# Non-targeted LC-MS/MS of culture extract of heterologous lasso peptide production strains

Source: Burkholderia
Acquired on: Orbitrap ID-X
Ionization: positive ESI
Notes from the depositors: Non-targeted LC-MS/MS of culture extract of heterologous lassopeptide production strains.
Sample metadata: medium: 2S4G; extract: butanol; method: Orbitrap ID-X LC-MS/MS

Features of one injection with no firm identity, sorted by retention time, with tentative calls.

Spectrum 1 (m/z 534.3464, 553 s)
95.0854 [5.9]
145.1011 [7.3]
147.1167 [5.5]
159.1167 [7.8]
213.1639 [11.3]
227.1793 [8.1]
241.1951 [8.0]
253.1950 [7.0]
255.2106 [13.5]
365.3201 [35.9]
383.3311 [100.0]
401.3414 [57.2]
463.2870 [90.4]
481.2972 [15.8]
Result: C27H52NO7S+; most likely C27H48O7S as [M+NH4]+. No structure assigned.

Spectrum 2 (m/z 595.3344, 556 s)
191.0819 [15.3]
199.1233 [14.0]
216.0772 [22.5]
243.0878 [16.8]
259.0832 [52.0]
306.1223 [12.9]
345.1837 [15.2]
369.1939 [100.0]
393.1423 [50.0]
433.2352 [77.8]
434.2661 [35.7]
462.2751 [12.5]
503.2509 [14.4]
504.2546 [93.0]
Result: No confident match or formula.

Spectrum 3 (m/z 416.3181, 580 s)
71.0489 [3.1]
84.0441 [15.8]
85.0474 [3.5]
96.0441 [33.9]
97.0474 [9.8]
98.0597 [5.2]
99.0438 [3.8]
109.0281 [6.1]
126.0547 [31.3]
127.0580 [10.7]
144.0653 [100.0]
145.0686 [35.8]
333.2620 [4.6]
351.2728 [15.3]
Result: Ion formula probably C26H42NO3+. This scan alone may not settle the call. Confidence 0.51.
Fragment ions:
  84.0441 C4H6NO+
  96.0441 C5H6NO+
  98.0597 C5H8NO+
  109.0281 C6H5O2+
  126.0547 C6H8NO2+
  144.0653 C6H10NO3+

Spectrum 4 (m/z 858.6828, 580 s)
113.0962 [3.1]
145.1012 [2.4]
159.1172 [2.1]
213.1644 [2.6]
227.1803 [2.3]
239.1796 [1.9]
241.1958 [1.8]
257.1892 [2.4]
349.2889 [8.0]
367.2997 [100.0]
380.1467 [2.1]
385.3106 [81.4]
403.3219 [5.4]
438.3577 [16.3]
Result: [2M+NH4]+ of C26H44O4; a weak lead is CCC(=O)CCC(C)C1CCC2C3C(O)CC4CC(O)CCC4(C)C3CC(O)C12C or something close to it. Likely class: Steroids and steroid derivatives. Another ion of the same compound would help confirm this. Confidence 0.50.
Fragment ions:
  349.2889 C26H37+
  367.2997 C26H39O+
  385.3106 C26H41O2+
  403.3219 C26H43O3+
  438.3577 C26H48NO4+

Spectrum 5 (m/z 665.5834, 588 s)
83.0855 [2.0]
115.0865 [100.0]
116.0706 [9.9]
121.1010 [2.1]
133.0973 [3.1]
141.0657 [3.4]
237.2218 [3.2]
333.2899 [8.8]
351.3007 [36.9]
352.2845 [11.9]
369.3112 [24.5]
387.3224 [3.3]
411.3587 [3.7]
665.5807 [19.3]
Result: [M+H]+ of C40H76N2O5; a weak lead is CCCCCCCCCC=CCCCCCCCC(=O)OC(CCCCCCCC)CCCCCCC(=O)NC(CCCN)C(=O)O or something close to it. Likely class: Carboxylic acids and derivatives. Confidence 0.52.
Fragment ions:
  115.0865 C5H11N2O+
  116.0706 C5H10NO2+
  333.2899 C21H37N2O+
  351.3007 C21H39N2O2+
  352.2845 C21H38NO3+
  369.3112 C21H41N2O3+
  665.5807 C40H77N2O5+ (precursor)
Chance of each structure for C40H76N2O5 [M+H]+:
  CCCCCCCCCCCCCC(CC(=O)NC(CCCN)C(=O)O)OC(=O)CCCCCCCCCC1CC1CCCCCC: 28%
  CCCCCCCCCC=CCCCCCCCC(=O)OC(CCCCCCCC)CCCCCCC(=O)NC(CCCN)C(=O)O: 15%
  none of these: 57%

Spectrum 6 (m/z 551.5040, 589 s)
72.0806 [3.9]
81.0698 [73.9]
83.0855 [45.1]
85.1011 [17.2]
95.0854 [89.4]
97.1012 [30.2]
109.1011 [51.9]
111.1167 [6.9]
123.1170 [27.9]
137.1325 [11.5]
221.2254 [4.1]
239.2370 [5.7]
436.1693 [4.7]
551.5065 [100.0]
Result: Ion formula probably C35H67O4+. Likely class: Glycerolipids. Confidence 0.70.
Fragment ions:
  81.0698 C6H9+
  83.0855 C6H11+
  85.1011 C6H13+
  95.0854 C7H11+
  97.1012 C7H13+
  109.1011 C8H13+
  111.1167 C8H15+
  123.1170 C9H15+
  137.1325 C10H17+
  239.2370 C16H31O+
  551.5065 C35H67O4+ (precursor)

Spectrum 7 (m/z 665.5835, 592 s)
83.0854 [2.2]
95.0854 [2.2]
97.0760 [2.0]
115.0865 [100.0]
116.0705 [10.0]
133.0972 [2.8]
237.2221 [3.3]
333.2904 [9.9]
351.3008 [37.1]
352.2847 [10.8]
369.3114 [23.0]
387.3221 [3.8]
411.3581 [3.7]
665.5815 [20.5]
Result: [M+H]+ of C40H76N2O5; a weak lead is CCCCCCCCCC=CCCCCCCCC(=O)OC(CCCCCCCC)CCCCCCC(=O)NC(CCCN)C(=O)O or something close to it. Likely class: Carboxylic acids and derivatives. Confidence 0.52.
Fragment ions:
  115.0865 C5H11N2O+
  116.0705 C5H10NO2+
  333.2904 C21H37N2O+
  351.3008 C21H39N2O2+
  352.2847 C21H38NO3+
  369.3114 C21H41N2O3+
  665.5815 C40H77N2O5+ (precursor)
Chance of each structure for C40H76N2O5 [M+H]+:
  CCCCCCCCCCCCCC(CC(=O)NC(CCCN)C(=O)O)OC(=O)CCCCCCCCCC1CC1CCCCCC: 28%
  CCCCCCCCCC=CCCCCCCCC(=O)OC(CCCCCCCC)CCCCCCC(=O)NC(CCCN)C(=O)O: 15%
  none of these: 57%

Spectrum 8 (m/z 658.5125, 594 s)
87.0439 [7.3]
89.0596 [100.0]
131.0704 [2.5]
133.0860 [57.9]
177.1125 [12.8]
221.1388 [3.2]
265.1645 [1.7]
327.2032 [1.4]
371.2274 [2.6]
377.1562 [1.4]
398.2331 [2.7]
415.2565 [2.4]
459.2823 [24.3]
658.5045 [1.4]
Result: C33H72NO11+; most likely C33H68O11 as [M+NH4]+. No structure assigned. Likely class: Organooxygen compounds. Confidence 0.78.
Fragment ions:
  87.0439 C4H7O2+
  89.0596 C4H9O2+
  133.0860 C6H13O3+
  177.1125 C8H17O4+
  658.5045 C33H72NO11+ (precursor)
Chance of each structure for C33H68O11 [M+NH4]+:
  C13-Alcohol-10-ethoxylate, CCCCCCCCCCCCCOCCOCCOCCOCCOCCOCCOCCOCCOCCOCCO: 23%
  CCCCCCCCCCCC(C)OCCOCCOCCOCCOCCOCCOCCOCCOCCOCCO: 20%
  CC(C)CCCCCCCCCCOCCOCCOCCOCCOCCOCCOCCOCCOCCOCCO: 5%
  none of these: 52%

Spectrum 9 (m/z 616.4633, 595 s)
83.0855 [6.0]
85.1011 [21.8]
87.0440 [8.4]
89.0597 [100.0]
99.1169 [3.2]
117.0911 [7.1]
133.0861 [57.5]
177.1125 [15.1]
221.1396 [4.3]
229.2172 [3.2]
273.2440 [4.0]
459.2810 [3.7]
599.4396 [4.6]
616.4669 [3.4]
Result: [M+NH4]+ of C30H62O11; a weak lead is CCCCCCCCCCOCCOCCOCCOCCOCCOCCOCCOCCOCCOCCO or something close to it. Likely class: Organooxygen compounds. Confidence 0.50.
Fragment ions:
  83.0855 C6H11+
  85.1011 C6H13+
  87.0440 C4H7O2+
  89.0597 C4H9O2+
  117.0911 C6H13O2+
  133.0861 C6H13O3+
  177.1125 C8H17O4+
  616.4669 C30H66NO11+ (precursor)
Chance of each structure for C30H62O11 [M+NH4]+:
  CCCCCCCCCCOCCOCCOCCOCCOCCOCCOCCOCCOCCOCCO: 50%
  none of these: 50%

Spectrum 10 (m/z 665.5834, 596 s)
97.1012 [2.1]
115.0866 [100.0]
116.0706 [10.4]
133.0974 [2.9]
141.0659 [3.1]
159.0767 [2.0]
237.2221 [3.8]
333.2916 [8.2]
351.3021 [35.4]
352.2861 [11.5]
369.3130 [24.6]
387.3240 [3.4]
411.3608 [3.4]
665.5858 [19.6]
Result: [M+H]+ of C40H76N2O5; a weak lead is CCCCCCCCCC=CCCCCCCCC(=O)OC(CCCCCCCC)CCCCCCC(=O)NC(CCCN)C(=O)O or something close to it. Likely class: Carboxylic acids and derivatives. Confidence 0.52.
Fragment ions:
  115.0866 C5H11N2O+
  116.0706 C5H10NO2+
  333.2916 C21H37N2O+
  351.3021 C21H39N2O2+
  352.2861 C21H38NO3+
  665.5858 C40H77N2O5+ (precursor)
Chance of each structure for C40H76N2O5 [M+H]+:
  CCCCCCCCCCCCCC(CC(=O)NC(CCCN)C(=O)O)OC(=O)CCCCCCCCCC1CC1CCCCCC: 28%
  CCCCCCCCCC=CCCCCCCCC(=O)OC(CCCCCCCC)CCCCCCC(=O)NC(CCCN)C(=O)O: 15%
  none of these: 57%

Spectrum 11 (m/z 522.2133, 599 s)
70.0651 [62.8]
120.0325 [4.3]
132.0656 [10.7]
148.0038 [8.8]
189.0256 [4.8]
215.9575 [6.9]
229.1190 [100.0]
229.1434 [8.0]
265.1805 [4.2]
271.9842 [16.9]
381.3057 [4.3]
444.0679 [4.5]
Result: Low-mass fragments fit 132.0656 C5H10NO3+, 70.0651 C4H8N+.

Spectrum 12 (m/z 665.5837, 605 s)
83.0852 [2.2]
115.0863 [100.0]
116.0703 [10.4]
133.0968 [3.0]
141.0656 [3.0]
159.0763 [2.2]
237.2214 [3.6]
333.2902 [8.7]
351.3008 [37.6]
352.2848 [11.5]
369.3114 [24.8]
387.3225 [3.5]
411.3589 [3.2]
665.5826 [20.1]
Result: [M+H]+ of C40H76N2O5; a weak lead is CCCCCCCCCC=CCCCCCCCC(=O)OC(CCCCCCCC)CCCCCCC(=O)NC(CCCN)C(=O)O or something close to it. Likely class: Carboxylic acids and derivatives. Confidence 0.52.
Fragment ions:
  115.0863 C5H11N2O+
  116.0703 C5H10NO2+
  333.2902 C21H37N2O+
  351.3008 C21H39N2O2+
  352.2848 C21H38NO3+
  369.3114 C21H41N2O3+
  665.5826 C40H77N2O5+ (precursor)
Chance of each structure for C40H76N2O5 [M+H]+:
  CCCCCCCCCCCCCC(CC(=O)NC(CCCN)C(=O)O)OC(=O)CCCCCCCCCC1CC1CCCCCC: 28%
  CCCCCCCCCC=CCCCCCCCC(=O)OC(CCCCCCCC)CCCCCCC(=O)NC(CCCN)C(=O)O: 15%
  none of these: 57%

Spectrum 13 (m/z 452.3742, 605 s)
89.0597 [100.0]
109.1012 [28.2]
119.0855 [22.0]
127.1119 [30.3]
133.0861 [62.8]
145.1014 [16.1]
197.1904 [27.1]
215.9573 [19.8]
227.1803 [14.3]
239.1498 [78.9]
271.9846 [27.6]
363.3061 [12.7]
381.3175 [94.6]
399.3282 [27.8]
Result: C27H50NO4+; most likely C27H46O4 as [M+NH4]+. No structure assigned. Likely class: Steroids and steroid derivatives. Confidence 0.78.
Fragment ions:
  109.1012 C8H13+
  119.0855 C9H11+
  127.1119 C8H15O+
  145.1014 C11H13+
  197.1904 C13H25O+
  227.1803 C17H23+
  363.3061 C27H39+ (H11NO4 lost)

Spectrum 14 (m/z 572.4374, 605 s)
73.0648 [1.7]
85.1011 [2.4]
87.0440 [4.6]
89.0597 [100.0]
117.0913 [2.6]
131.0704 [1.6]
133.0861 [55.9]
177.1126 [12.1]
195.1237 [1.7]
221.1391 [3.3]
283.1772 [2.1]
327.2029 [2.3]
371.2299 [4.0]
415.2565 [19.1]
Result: [M+NH4]+ of C28H58O10; a weak lead is CCCCCCCCCCOCCOCCOCCOCCOCCOCCOCCOCCOCCO or something close to it. Likely class: Organooxygen compounds. Confidence 0.50.
Fragment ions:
  87.0440 C4H7O2+
  89.0597 C4H9O2+
  133.0861 C6H13O3+
  177.1126 C8H17O4+
Chance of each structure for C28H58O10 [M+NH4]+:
  CCCCCCCCCCOCCOCCOCCOCCOCCOCCOCCOCCOCCO: 50%
  CC(C)CCCCCCCOCCOCCOCCOCCOCCOCCOCCOCCOCCO: 4%
  none of these: 46%

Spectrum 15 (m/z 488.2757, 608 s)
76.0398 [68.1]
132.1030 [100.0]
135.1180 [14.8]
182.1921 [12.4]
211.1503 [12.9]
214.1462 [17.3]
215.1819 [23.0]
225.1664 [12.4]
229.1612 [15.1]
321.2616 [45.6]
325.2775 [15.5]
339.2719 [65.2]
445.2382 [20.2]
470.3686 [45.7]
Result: Composition C22H44NNaO7P+; not identified further. This scan alone may not settle the call.

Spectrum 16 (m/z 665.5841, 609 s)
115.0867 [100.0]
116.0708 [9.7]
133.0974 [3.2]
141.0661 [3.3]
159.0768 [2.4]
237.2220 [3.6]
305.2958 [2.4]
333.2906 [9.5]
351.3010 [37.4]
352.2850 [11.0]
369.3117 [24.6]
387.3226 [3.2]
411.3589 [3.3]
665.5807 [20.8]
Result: [M+H]+ of C40H76N2O5; a weak lead is CCCCCCCCCC=CCCCCCCCC(=O)OC(CCCCCCCC)CCCCCCC(=O)NC(CCCN)C(=O)O or something close to it. Likely class: Carboxylic acids and derivatives. Confidence 0.52.
Fragment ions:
  115.0867 C5H11N2O+
  116.0708 C5H10NO2+
  333.2906 C21H37N2O+
  351.3010 C21H39N2O2+
  352.2850 C21H38NO3+
  369.3117 C21H41N2O3+
  665.5807 C40H77N2O5+ (precursor)
Chance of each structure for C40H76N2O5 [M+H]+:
  CCCCCCCCCCCCCC(CC(=O)NC(CCCN)C(=O)O)OC(=O)CCCCCCCCCC1CC1CCCCCC: 28%
  CCCCCCCCCC=CCCCCCCCC(=O)OC(CCCCCCCC)CCCCCCC(=O)NC(CCCN)C(=O)O: 15%
  none of these: 57%

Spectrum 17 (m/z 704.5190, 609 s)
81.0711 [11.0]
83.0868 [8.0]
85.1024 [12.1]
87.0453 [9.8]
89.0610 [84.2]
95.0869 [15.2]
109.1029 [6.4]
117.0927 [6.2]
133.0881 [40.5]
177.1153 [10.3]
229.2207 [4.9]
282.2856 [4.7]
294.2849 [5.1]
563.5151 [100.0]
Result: Composition C34H74NO13+; not identified further. This scan alone may not settle the call.

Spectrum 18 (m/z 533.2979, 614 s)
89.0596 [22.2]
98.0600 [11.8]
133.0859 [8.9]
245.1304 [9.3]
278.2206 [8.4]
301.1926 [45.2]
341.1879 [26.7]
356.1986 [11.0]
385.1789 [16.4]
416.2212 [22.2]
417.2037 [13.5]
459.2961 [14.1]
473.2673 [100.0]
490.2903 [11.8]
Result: Losses from the precursor: HNCO to 490.2903, C2H2O3 to 459.2961. Low-mass fragments fit 133.0859 C6H13O3+, 98.0600 C5H8NO+, 89.0596 C4H9O2+.

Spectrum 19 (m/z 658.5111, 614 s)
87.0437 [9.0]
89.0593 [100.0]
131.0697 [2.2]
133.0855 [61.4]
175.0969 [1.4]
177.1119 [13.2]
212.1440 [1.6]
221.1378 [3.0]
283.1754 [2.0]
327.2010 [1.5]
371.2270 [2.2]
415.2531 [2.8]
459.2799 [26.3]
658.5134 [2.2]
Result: C33H72NO11+; most likely C33H68O11 as [M+NH4]+. No structure assigned. Likely class: Organooxygen compounds. Confidence 0.78.
Fragment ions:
  87.0437 C4H7O2+
  89.0593 C4H9O2+
  133.0855 C6H13O3+
  177.1119 C8H17O4+
  459.2799 C20H43O11+ (C13H29N lost)
  658.5134 C33H72NO11+ (precursor)
Chance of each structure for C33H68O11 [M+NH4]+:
  C13-Alcohol-10-ethoxylate, CCCCCCCCCCCCCOCCOCCOCCOCCOCCOCCOCCOCCOCCOCCO: 23%
  CCCCCCCCCCCC(C)OCCOCCOCCOCCOCCOCCOCCOCCOCCOCCO: 20%
  CC(C)CCCCCCCCCCOCCOCCOCCOCCOCCOCCOCCOCCOCCOCCO: 5%
  none of these: 52%

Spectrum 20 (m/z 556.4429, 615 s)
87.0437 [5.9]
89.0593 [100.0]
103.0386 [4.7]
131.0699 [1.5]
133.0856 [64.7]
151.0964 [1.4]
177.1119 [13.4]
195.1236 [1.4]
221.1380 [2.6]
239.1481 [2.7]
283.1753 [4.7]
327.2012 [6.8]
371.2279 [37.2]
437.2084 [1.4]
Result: Likely Octaethylene glycol monododecyl ether, CCCCCCCCCCCCOCCOCCOCCOCCOCCOCCOCCOCCO or a close isomer (C28H58O9, [M+NH4]+). Likely class: Organooxygen compounds. Confidence 0.71.
Fragment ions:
  87.0437 C4H7O2+
  89.0593 C4H9O2+
  103.0386 C4H7O3+
  133.0856 C6H13O3+
  177.1119 C8H17O4+
  283.1753 C12H27O7+
  327.2012 C14H31O8+
  371.2279 C16H35O9+ (C12H27N lost)
Chance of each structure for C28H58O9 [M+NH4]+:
  Octaethylene glycol monododecyl ether, CCCCCCCCCCCCOCCOCCOCCOCCOCCOCCOCCOCCO: 71%
  none of these: 29%

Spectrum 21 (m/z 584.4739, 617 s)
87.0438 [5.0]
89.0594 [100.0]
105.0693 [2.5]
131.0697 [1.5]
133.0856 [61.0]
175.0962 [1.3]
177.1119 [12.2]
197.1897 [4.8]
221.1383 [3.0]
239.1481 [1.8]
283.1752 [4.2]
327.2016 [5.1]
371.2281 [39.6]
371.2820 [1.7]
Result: [M+NH4]+ of C30H62O9; a weak lead is CCCCCCCCCCCCCCOCCOCCOCCOCCOCCOCCOCCOCCO or something close to it. Likely class: Organooxygen compounds. Confidence 0.60.
Fragment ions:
  87.0438 C4H7O2+
  89.0594 C4H9O2+
  133.0856 C6H13O3+
  177.1119 C8H17O4+
  197.1897 C13H25O+
  283.1752 C12H27O7+
  327.2016 C14H31O8+
  371.2281 C16H35O9+
Chance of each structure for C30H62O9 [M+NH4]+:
  CCCCCCCCCCCCCCOCCOCCOCCOCCOCCOCCOCCOCCO: 60%
  none of these: 40%

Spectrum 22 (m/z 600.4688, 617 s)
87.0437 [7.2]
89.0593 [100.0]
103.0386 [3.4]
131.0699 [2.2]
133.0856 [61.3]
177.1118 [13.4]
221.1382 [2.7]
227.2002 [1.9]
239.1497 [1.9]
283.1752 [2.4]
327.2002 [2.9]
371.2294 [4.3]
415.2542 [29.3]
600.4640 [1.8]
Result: Likely Polidocanol, CCCCCCCCCCCCOCCOCCOCCOCCOCCOCCOCCOCCOCCO or a close isomer (C30H62O10, [M+NH4]+). Likely class: Organooxygen compounds. Confidence 0.71.
Fragment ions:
  87.0437 C4H7O2+
  89.0593 C4H9O2+
  133.0856 C6H13O3+
  177.1118 C8H17O4+
  415.2542 C18H39O10+ (C12H27N lost)
  600.4640 C30H66NO10+ (precursor)
Chance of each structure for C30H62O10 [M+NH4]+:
  Polidocanol, CCCCCCCCCCCCOCCOCCOCCOCCOCCOCCOCCOCCOCCO: 71%
  none of these: 29%

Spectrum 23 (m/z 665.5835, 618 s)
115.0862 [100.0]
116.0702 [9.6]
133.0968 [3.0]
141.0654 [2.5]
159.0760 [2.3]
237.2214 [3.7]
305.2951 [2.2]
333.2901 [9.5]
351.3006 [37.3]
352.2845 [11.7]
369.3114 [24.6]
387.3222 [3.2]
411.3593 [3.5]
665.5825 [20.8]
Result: [M+H]+ of C40H76N2O5; a weak lead is CCCCCCCCCC=CCCCCCCCC(=O)OC(CCCCCCCC)CCCCCCC(=O)NC(CCCN)C(=O)O or something close to it. Likely class: Carboxylic acids and derivatives. Confidence 0.52.
Fragment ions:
  115.0862 C5H11N2O+
  116.0702 C5H10NO2+
  333.2901 C21H37N2O+
  351.3006 C21H39N2O2+
  352.2845 C21H38NO3+
  369.3114 C21H41N2O3+
  665.5825 C40H77N2O5+ (precursor)
Chance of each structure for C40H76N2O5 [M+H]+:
  CCCCCCCCCCCCCC(CC(=O)NC(CCCN)C(=O)O)OC(=O)CCCCCCCCCC1CC1CCCCCC: 28%
  CCCCCCCCCC=CCCCCCCCC(=O)OC(CCCCCCCC)CCCCCCC(=O)NC(CCCN)C(=O)O: 15%
  none of these: 57%

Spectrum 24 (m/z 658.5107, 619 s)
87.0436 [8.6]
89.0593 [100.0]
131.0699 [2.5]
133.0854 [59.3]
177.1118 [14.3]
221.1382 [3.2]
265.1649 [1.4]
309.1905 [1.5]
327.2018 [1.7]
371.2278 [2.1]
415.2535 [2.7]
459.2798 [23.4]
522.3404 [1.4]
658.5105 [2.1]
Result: C33H72NO11+; most likely C33H68O11 as [M+NH4]+. No structure assigned. Likely class: Organooxygen compounds. Confidence 0.78.
Fragment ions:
  87.0436 C4H7O2+
  89.0593 C4H9O2+
  133.0854 C6H13O3+
  177.1118 C8H17O4+
  459.2798 C20H43O11+ (C13H29N lost)
  658.5105 C33H72NO11+ (precursor)
Chance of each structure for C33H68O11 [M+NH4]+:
  C13-Alcohol-10-ethoxylate, CCCCCCCCCCCCCOCCOCCOCCOCCOCCOCCOCCOCCOCCOCCO: 23%
  CCCCCCCCCCCC(C)OCCOCCOCCOCCOCCOCCOCCOCCOCCOCCO: 20%
  CC(C)CCCCCCCCCCOCCOCCOCCOCCOCCOCCOCCOCCOCCOCCO: 5%
  none of these: 52%

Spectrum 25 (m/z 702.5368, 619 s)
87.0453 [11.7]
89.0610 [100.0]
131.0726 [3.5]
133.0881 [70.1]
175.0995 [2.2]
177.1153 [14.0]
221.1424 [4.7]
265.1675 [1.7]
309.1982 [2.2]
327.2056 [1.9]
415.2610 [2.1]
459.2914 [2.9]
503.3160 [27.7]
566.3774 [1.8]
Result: Ion formula probably C35H76NO12+.

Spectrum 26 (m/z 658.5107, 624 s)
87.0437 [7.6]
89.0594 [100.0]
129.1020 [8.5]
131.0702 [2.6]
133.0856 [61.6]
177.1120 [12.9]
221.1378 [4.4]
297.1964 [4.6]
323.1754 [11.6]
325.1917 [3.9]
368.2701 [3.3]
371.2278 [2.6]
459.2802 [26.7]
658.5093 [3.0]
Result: C33H72NO11+; most likely C33H68O11 as [M+NH4]+. No structure assigned. Likely class: Organooxygen compounds. Confidence 0.76.
Fragment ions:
  87.0437 C4H7O2+
  89.0594 C4H9O2+
  133.0856 C6H13O3+
  177.1120 C8H17O4+
  221.1378 C10H21O5+
  459.2802 C20H43O11+ (C13H29N lost)
  658.5093 C33H72NO11+ (precursor)
Chance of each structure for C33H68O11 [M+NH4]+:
  C13-Alcohol-10-ethoxylate, CCCCCCCCCCCCCOCCOCCOCCOCCOCCOCCOCCOCCOCCOCCO: 23%
  CCCCCCCCCCCC(C)OCCOCCOCCOCCOCCOCCOCCOCCOCCOCCO: 20%
  CC(C)CCCCCCCCCCOCCOCCOCCOCCOCCOCCOCCOCCOCCOCCO: 5%
  none of these: 52%

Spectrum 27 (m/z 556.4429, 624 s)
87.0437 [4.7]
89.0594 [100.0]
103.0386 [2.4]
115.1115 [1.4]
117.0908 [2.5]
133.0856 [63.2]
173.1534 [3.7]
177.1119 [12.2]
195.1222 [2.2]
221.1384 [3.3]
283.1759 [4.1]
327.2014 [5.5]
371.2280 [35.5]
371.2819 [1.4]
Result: Likely Octaethylene glycol monododecyl ether, CCCCCCCCCCCCOCCOCCOCCOCCOCCOCCOCCOCCO or a close isomer (C28H58O9, [M+NH4]+). Likely class: Organooxygen compounds. Confidence 0.71.
Fragment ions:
  87.0437 C4H7O2+
  89.0594 C4H9O2+
  133.0856 C6H13O3+
  177.1119 C8H17O4+
  283.1759 C12H27O7+
  327.2014 C14H31O8+
  371.2280 C16H35O9+ (C12H27N lost)
Chance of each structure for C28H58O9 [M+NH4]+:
  Octaethylene glycol monododecyl ether, CCCCCCCCCCCCOCCOCCOCCOCCOCCOCCOCCOCCO: 71%
  none of these: 29%

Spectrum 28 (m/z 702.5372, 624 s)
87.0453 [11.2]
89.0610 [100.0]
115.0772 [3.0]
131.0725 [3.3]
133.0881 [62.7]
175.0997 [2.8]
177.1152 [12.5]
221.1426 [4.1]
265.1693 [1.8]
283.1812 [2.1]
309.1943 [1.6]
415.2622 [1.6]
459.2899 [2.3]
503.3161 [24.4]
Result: Ion formula probably C35H76NO12+.

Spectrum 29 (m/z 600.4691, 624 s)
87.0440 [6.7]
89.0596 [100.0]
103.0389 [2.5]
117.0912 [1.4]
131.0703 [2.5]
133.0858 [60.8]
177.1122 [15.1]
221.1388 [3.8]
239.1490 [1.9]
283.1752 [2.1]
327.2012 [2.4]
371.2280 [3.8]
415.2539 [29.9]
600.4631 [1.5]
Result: Likely Polidocanol, CCCCCCCCCCCCOCCOCCOCCOCCOCCOCCOCCOCCOCCO or a close isomer (C30H62O10, [M+NH4]+). Likely class: Organooxygen compounds. Confidence 0.86.
Fragment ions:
  87.0440 C4H7O2+
  89.0596 C4H9O2+
  133.0858 C6H13O3+
  177.1122 C8H17O4+
  415.2539 C18H39O10+ (C12H27N lost)
  600.4631 C30H66NO10+ (precursor)
Chance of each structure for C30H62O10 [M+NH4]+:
  Polidocanol, CCCCCCCCCCCCOCCOCCOCCOCCOCCOCCOCCOCCOCCO: 86%
  none of these: 14%
